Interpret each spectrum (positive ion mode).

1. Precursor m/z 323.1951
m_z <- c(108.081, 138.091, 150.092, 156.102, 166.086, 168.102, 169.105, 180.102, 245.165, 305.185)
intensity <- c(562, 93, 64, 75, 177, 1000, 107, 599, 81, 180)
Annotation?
Mass differences fit H2O to 305.185. Best ion formula, uncertain: C17H27N2O4+. RT = 2.8 min

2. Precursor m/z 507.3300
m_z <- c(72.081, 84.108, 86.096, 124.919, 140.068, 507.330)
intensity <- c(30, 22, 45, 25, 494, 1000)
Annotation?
The ion is C27H48NaO7+. This ion alone may not settle the call. RT = 2.8 min

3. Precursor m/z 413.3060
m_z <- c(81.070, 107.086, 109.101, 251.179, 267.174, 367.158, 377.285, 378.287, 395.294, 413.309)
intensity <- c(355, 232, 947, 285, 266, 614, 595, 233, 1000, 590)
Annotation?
Mass differences fit H2O to 395.294, 2 H2O to 377.285. Fragments with one fitting formula: 109.101 C8H13+, 107.086 C8H11+, 81.070 C6H9+. RT = 2.9 min

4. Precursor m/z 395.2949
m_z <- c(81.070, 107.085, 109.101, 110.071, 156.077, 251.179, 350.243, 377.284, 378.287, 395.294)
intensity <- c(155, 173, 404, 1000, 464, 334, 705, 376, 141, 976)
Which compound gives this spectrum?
Mass differences fit H2O to 377.284. The ion is C27H39O2+. A better scan would help confirm this. RT = 2.9 min

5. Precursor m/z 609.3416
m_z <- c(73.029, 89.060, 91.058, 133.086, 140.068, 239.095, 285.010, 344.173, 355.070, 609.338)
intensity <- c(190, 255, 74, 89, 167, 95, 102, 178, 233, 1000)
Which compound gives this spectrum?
Fragments with one fitting formula: 89.060 C4H9O2+, 73.029 C3H5O2+. Possible markers: 89.060 (polyethylene glycol unit). RT = 2.9 min

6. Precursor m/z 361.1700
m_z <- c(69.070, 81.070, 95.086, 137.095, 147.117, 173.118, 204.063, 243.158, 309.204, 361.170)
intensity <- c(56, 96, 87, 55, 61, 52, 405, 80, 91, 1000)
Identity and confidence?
Fragments with one fitting formula: 147.117 C11H15+, 95.086 C7H11+, 81.070 C6H9+, 69.070 C5H9+. RT = 2.9 min

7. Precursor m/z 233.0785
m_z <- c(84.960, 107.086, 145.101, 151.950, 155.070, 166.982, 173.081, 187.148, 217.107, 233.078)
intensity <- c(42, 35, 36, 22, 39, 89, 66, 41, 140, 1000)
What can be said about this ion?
Best ion formula, uncertain: C11H14NaO4+. A better scan would help confirm this. RT = 2.9 min

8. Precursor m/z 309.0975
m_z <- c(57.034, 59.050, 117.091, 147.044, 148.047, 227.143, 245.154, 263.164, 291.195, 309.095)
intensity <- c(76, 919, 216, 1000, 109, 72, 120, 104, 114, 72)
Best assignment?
Mass differences fit C6H10O5 to 147.044. Best ion formula, uncertain: C15H17O7+. May be an in-source fragment. RT = 2.9 min

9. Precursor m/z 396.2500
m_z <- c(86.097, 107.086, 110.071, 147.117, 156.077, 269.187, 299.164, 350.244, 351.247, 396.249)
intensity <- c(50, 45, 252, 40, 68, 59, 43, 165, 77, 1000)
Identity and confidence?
Mass differences fit CH2O2 to 350.244. Ion C20H34N3O5+, likely [M+H]+ of C20H33N3O5; structure open. Likely class: Carboxylic acids and derivatives. RT = 2.9 min.
Possible structures for C20H33N3O5 [M+H]+ (probability): O=C(O)CCCCCCCCCCCCC(=O)NC(Cc1cnc[nH]1)C(=O)O (in silico), p=15%; CCCCCCCCCCOC(=O)CCC(=O)NC(Cc1cnc[nH]1)C(=O)O (in silico), p=3%; something else, p=82%

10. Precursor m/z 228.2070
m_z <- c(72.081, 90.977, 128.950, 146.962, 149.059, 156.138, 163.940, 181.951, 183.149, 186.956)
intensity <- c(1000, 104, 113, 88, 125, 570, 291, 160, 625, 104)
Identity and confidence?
Mass differences fit C2H7N to 183.149. Best ion formula, uncertain: C12H26N3O+. RT = 2.9 min

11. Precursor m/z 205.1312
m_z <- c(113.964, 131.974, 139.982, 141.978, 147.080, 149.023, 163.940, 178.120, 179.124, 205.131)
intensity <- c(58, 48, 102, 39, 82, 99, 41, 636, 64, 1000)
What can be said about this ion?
Mass differences fit HCN to 178.120. The ion is C10H18N2NaO+. A better scan would help confirm this. RT = 2.9 min

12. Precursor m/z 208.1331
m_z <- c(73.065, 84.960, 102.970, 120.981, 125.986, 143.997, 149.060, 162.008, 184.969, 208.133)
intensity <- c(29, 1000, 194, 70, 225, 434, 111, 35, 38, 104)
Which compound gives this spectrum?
Mass differences fit C3H9N to 149.060. Best ion formula, uncertain: C12H18NO2+. Some main peaks are unassigned, so the spectrum may be mixed. RT = 2.9 min

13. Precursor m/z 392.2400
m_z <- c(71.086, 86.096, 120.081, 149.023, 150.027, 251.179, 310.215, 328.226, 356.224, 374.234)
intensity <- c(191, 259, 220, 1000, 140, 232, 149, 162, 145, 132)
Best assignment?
Mass differences fit CH2O2 + H2O to 328.226. Ion C22H34NO5+, likely [M+H]+ of C22H33NO5; structure open. A better scan would help confirm this. RT = 2.9 min

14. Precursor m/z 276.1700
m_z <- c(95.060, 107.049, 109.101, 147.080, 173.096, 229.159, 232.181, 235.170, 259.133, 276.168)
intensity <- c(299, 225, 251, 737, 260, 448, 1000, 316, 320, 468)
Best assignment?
Mass differences fit CO2 to 232.181. Fragments with one fitting formula: 109.101 C8H13+, 95.060 C5H7N2+. Candidate ion formulas, none certain: C15H22N3O2+ (score 0.69, explains 89%). Top candidate: [M+H]+ of C15H21N3O2. RT = 2.9 min

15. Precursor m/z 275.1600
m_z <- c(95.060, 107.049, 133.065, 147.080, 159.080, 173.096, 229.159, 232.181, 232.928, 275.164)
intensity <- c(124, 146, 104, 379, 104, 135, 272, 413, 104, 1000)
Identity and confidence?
Fragments with one fitting formula: 95.060 C5H7N2+. RT = 2.9 min

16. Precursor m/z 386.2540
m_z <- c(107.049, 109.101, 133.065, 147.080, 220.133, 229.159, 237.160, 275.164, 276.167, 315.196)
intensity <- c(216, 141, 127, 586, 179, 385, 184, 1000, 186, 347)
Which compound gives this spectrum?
Ion C20H36NO6+, likely [M+NH4]+ of C20H32O6; structure open. A better scan would help confirm this. RT = 2.9 min

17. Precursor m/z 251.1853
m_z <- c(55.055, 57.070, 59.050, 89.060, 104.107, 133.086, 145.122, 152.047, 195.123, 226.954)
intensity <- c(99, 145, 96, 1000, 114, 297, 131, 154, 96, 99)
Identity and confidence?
Tentatively Tetraethyleneglycol monobutyl ether, CCCCOCCOCCOCCOCCO (C12H26O5, [M+H]+). Likely class: Organooxygen compounds. RT = 2.9 min.
Possible structures for C12H26O5 [M+H]+ (probability): Tetraethyleneglycol monobutyl ether, CCCCOCCOCCOCCOCCO, p=65%; something else, p=35%

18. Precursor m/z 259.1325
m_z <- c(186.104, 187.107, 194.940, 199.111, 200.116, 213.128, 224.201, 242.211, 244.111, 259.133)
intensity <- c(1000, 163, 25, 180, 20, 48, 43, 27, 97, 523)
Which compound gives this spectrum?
Mass differences fit C2H4O2 to 199.111. Ion C16H19O3+, likely [M+H]+ of C16H18O3; structure open. RT = 2.9 min

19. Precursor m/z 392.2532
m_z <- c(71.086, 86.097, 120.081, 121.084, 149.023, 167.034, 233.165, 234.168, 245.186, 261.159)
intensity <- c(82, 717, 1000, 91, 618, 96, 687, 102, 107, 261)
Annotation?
Tentatively Leu-Phe-Ile, CCC(C)C(NC(=O)C(Cc1ccccc1)NC(=O)C(N)CC(C)C)C(=O)O or a related isomer (C21H33N3O4, [M+H]+). RT = 3.0 min.
Possible structures for C21H33N3O4 [M+H]+ (probability): Ile-Phe-Ile, CCC(C)C(N)C(=O)NC(Cc1ccccc1)C(=O)NC(C(=O)O)C(C)CC, p=9%; Leu-Phe-Ile, CCC(C)C(NC(=O)C(Cc1ccccc1)NC(=O)C(N)CC(C)C)C(=O)O, p=7%; Leu-Phe-Leu, CC(C)CC(N)C(=O)NC(Cc1ccccc1)C(=O)NC(CC(C)C)C(=O)O, p=5%; Ile-Phe-Leu, CCC(C)C(N)C(=O)NC(Cc1ccccc1)C(=O)NC(CC(C)C)C(=O)O, p=3%; something else, p=76%

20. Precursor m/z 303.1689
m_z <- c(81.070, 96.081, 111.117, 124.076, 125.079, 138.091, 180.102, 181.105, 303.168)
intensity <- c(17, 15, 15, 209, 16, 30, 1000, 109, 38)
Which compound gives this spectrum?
Best ion formula, uncertain: C17H23N2O3+. RT = 3.0 min

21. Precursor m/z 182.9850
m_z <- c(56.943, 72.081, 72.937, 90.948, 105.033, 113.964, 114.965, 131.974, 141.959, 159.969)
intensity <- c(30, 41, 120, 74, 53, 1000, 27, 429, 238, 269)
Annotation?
Reads as inorganic or metal-containing ion. RT = 3.0 min

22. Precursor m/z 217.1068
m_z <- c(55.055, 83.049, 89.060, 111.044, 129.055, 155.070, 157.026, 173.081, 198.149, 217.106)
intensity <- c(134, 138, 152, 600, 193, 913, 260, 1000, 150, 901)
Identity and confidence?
Mass differences fit C6H10O5 to 55.055. Tentatively Lactone G (AA-DEG), O=C1CCCCC(=O)OCCOCCO1 or a related isomer (C10H16O5, [M+H]+). RT = 3.0 min.
Possible structures for C10H16O5 [M+H]+ (probability): Lactone G (AA-DEG), O=C1CCCCC(=O)OCCOCCO1, p=48%; something else, p=52%

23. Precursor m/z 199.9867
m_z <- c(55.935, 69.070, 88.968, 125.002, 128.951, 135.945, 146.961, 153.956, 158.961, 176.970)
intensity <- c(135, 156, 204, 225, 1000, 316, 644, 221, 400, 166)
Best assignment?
Reads as inorganic or metal-containing ion. RT = 3.0 min

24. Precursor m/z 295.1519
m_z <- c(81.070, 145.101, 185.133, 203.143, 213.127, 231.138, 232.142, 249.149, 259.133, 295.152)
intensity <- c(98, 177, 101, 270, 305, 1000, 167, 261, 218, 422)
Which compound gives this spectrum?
Best ion formula, uncertain: C16H23O5+. This ion alone may not settle the call. RT = 3.0 min

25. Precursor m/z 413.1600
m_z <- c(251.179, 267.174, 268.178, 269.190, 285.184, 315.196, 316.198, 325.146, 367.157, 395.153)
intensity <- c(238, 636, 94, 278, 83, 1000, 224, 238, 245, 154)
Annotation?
Mass differences fit CH2O2 to 367.157. Best ion formula, uncertain: C20H29O7S+. RT = 3.0 min

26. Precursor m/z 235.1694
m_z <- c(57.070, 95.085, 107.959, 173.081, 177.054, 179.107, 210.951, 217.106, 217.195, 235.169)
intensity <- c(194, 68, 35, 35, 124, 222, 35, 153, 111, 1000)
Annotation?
Mass differences fit C4H8 to 179.107. Ion C15H23O2+, likely [M+H]+ of C15H22O2; structure open. RT = 3.0 min.
Possible structures for C15H22O2 [M+H]+ (probability): 3,5-Ditert-butyl-4-hydroxybenzaldehyde, CC(C)(C)c1cc(C=O)cc(C(C)(C)C)c1O, p=23%; 3,5-Di-tert-butylsalicylaldehyde, CC(C)(C)c1cc(C=O)c(O)c(C(C)(C)C)c1, p=21%; 3,5-Di-tert-butylbenzoic acid, CC(C)(C)c1cc(C(=O)O)cc(C(C)(C)C)c1, p=3%; something else, p=53%

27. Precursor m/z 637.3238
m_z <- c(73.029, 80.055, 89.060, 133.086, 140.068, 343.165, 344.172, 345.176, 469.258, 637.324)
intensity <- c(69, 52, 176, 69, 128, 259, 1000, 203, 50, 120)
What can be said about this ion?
Ion C34H45N4O8+, likely [2M+H]+ of C17H22N2O4; structure open. This ion alone may not settle the call. RT = 3.0 min

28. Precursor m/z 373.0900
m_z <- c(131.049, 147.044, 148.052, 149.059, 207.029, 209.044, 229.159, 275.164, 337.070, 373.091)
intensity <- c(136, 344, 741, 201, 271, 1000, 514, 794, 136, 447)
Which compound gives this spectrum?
Mass differences fit 2 H2O to 337.070. Tentatively COc1c2c(cc3ccc(=O)oc13)OC(c1ccc(O)c(O)c1)C(CO)O2 or a related isomer (C19H16O8, [M+H]+). Likely class: Coumarinolignans. RT = 3.0 min.
Possible structures for C19H16O8 [M+H]+ (probability): COc1c2c(cc3ccc(=O)oc13)OC(c1ccc(O)c(O)c1)C(CO)O2, p=12%; COc1cc2ccc(=O)oc2c2c1OC(c1ccc(O)c(O)c1)C(CO)O2 (in silico), p=5%; COc1cc2ccc(=O)oc2c2c1OC(CO)C(c1ccc(O)c(O)c1)O2 (in silico), p=4%; something else, p=79%

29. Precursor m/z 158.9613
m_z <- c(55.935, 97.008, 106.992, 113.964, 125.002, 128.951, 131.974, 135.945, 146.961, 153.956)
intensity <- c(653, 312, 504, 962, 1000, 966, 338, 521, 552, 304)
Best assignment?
Reads as inorganic or metal-containing ion. RT = 3.0 min

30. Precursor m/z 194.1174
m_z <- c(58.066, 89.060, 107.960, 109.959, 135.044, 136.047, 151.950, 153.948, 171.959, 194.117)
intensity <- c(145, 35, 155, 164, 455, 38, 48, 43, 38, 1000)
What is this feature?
Mass differences fit C3H9N to 135.044. Ion C11H16NO2+, likely [M+H]+ of C11H15NO2; structure open. Likely class: Benzene and substituted derivatives. RT = 3.0 min

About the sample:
Species: Rattus norvegicus
Instrument: Q Exactive
Preparation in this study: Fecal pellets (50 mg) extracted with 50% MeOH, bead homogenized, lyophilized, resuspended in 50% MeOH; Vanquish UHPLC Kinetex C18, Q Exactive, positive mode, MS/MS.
Sample metadata: material: feces
Project: ONR RatStudy
Keywords: Sleep Deprivation
